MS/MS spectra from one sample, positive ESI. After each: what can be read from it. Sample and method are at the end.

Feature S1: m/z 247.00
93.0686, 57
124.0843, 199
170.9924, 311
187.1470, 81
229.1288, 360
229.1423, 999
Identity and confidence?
Reads as inorganic or metal-containing ion. A better scan would help confirm this. RT 652 s.

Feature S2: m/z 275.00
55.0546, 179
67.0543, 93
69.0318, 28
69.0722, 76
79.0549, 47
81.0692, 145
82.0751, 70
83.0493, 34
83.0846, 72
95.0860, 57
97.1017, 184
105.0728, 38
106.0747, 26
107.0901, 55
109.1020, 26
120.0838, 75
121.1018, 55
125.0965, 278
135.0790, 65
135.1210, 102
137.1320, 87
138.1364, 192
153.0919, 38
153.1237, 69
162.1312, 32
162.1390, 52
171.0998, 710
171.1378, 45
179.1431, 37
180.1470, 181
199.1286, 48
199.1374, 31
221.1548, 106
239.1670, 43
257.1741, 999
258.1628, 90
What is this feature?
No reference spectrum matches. Formula: undetermined. Small ions: 67.0543 C5H7+, 55.0546 C4H7+. RT 650 s.

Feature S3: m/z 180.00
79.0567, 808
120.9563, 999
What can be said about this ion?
Reads as inorganic or metal-containing ion. A better scan would help confirm this. RT 652 s.

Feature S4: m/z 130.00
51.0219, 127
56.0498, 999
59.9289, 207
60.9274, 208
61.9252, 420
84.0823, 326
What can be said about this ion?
Reads as inorganic or metal-containing ion. A better scan would help confirm this. RT 652 s.

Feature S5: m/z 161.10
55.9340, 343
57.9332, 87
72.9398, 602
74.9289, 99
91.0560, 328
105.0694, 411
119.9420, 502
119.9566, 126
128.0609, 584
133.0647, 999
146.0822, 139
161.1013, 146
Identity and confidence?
Reads as inorganic or metal-containing ion. A better scan would help confirm this. RT 651 s.

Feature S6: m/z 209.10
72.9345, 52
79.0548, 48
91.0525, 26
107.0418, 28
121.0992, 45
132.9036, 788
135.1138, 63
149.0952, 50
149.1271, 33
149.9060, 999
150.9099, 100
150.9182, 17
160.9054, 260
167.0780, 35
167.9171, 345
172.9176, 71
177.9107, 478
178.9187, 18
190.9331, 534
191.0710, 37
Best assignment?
Reads as inorganic or metal-containing ion. RT 650 s.

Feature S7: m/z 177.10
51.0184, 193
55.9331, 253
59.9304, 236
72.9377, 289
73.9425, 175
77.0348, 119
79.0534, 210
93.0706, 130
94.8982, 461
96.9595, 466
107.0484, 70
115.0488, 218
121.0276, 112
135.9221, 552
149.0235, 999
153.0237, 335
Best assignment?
Reads as inorganic or metal-containing ion. A better scan would help confirm this. RT 652 s.

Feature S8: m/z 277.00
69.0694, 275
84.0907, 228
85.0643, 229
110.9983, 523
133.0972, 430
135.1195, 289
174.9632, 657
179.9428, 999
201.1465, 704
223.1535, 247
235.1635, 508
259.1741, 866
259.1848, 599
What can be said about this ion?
Reads as inorganic or metal-containing ion. A better scan would help confirm this. RT 652 s.

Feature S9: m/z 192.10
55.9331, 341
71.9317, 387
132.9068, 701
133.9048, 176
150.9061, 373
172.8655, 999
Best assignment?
Reads as inorganic or metal-containing ion. A better scan would help confirm this. RT 651 s.

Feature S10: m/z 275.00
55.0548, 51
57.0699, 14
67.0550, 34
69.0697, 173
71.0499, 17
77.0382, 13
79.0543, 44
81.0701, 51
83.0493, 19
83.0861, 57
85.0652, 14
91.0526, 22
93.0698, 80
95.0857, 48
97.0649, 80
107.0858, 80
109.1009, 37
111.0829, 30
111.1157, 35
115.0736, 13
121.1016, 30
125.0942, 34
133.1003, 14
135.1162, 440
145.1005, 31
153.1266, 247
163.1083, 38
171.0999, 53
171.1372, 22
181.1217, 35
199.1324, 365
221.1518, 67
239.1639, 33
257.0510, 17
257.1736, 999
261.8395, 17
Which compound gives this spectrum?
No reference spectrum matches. Formula: undetermined. Small ions: 69.0697 C5H9+. RT 653 s.

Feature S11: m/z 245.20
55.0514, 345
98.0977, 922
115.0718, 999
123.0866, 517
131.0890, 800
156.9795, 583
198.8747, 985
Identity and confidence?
Reads as inorganic or metal-containing ion. A better scan would help confirm this. RT 652 s.

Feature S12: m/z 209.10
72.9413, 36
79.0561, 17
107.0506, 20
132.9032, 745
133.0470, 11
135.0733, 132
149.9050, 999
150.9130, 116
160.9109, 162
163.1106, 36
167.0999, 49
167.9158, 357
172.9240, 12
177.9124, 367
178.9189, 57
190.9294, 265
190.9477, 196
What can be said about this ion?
Reads as inorganic or metal-containing ion. RT 652 s.

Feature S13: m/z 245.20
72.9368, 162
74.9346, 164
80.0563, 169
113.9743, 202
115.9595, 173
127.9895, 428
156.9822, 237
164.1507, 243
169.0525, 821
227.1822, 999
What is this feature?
Reads as inorganic or metal-containing ion. A better scan would help confirm this. RT 650 s.

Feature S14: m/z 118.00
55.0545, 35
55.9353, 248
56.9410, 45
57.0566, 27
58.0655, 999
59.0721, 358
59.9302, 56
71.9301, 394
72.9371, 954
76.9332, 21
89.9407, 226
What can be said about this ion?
Reads as inorganic or metal-containing ion. RT 652 s.

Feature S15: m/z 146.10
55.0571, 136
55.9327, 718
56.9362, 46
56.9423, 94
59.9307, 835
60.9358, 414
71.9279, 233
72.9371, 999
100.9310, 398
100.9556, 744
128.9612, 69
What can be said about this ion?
Reads as inorganic or metal-containing ion. RT 651 s.

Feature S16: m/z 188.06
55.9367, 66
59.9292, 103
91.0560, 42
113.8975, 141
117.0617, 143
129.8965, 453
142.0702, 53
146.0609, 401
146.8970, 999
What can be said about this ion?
Reads as inorganic or metal-containing ion. A better scan would help confirm this. RT 651 s.

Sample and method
Organism: Mus musculus
Acquired on: ABI Sciex 5600 TripleTOF
Preparation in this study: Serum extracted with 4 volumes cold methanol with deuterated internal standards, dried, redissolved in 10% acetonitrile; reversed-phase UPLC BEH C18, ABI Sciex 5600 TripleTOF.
Genotype: Ahr heterozygous (Ahr+/-)
Treatment: none (chow diet)
Material: serum
Run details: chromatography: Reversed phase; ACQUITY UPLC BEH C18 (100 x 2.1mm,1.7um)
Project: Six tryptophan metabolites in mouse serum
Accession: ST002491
